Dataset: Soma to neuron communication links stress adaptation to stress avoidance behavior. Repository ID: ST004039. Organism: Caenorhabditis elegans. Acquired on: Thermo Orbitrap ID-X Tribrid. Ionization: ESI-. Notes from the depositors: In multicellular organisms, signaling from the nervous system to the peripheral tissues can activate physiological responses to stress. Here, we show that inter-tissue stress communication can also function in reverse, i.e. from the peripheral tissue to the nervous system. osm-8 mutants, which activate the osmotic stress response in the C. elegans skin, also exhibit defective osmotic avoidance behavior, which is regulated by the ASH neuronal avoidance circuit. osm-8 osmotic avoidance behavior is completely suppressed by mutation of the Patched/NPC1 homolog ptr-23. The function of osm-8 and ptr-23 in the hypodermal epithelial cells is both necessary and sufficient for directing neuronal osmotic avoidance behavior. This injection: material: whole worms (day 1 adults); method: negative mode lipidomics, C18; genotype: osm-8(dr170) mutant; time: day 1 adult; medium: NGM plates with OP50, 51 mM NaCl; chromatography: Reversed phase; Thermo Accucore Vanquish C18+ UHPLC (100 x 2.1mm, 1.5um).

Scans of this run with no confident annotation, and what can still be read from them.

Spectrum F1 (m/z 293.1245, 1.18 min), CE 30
VERY STRONG, over 50%: 59.0138 [C2H3O2-] 233.1033 [C10H17O6- loss of C2H4O2]. MEDIUM, 5 to 20%: 193.1593 221.1557 236.1066 249.1872. WEAK, up to 5%: 96.9605 217.0733.
Call: Ion formula probably C12H21O8-. Another ion of the same compound would help confirm this. Confidence 0.83. The spectrum may be mixed.

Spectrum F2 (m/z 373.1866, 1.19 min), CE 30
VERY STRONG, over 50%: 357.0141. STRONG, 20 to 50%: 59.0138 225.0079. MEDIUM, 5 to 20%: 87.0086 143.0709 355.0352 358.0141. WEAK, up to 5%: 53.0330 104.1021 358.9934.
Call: Ion formula C18H29O8-; adduct and structure open. A better scan would help confirm this. Much of the strong signal is not assigned to this ion. The spectrum may be mixed.

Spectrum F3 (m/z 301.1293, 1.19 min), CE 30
VERY STRONG, over 50%: 59.0138 [C2H3O2-] 284.9941. STRONG, 20 to 50%: 87.0087 [C3H3O3-] 99.0452 [C5H7O2-] 113.0608 [C6H9O2- loss of C8H12O5] 270.0484 301.1297 [precursor]. MEDIUM, 5 to 20%: 207.2119.
Call: Ion formula probably C14H21O7-. A better scan would help confirm this. Confidence 0.87. The spectrum may be mixed.

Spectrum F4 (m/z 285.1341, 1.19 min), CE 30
VERY STRONG, over 50%: 59.0138 [C2H3O2-] 87.0090 [C3H3O3- loss of C11H18O3] 267.1978. STRONG, 20 to 50%: 145.0272 203.0236 285.1354 [precursor].
Call: Ion formula probably C14H21O6-. Confidence 0.88. The spectrum may be mixed.

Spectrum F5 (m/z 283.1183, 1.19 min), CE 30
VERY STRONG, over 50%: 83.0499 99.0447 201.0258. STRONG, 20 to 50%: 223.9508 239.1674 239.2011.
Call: Ion formula probably C14H19O6-. The spectrum may be mixed.

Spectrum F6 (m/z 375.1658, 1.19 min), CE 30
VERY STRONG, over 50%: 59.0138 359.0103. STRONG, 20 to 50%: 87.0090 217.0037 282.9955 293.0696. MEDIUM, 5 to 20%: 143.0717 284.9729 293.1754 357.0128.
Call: Ion formula probably C17H27O9-. The spectrum may be mixed.

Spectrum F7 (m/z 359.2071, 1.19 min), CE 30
VERY STRONG, over 50%: 59.0138 [C2H3O2-] 299.0265. MEDIUM, 5 to 20%: 71.0136 [C3H3O2-] 87.0087 [C3H3O3-] 95.0506 [C6H7O-] 99.0448 [C5H7O2-] 217.0006 282.9971 300.0248 342.9601.
Call: Ion formula probably C18H31O7-. Confidence 0.55. The spectrum may be mixed.

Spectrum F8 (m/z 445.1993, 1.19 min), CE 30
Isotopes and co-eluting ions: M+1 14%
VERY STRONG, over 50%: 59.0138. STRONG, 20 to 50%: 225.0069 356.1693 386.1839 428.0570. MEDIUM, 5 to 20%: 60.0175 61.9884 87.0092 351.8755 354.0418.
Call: Unknown.
